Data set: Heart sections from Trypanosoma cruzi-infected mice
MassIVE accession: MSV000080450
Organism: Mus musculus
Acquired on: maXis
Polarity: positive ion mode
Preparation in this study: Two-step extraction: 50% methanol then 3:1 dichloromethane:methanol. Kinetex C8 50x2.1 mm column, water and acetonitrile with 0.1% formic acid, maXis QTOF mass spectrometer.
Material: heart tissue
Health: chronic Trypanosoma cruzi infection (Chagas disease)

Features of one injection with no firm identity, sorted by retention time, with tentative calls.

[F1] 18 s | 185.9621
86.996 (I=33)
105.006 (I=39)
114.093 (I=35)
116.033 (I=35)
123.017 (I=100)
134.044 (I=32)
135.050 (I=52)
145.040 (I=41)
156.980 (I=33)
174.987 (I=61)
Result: Tentative composition C4H5KNO3S+. This ion alone may not settle the call. Some main peaks are unassigned, so the spectrum may be mixed.

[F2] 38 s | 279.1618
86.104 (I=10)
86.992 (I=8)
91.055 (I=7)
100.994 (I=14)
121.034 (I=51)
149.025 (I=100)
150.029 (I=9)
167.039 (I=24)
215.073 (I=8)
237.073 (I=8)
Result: Fragments with one fitting formula: 91.055 C7H7+.

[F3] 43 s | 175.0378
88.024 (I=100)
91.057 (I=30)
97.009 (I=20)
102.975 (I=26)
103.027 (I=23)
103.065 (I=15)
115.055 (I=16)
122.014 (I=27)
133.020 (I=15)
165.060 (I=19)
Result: Possibly a dimer of the ion at 88.024.
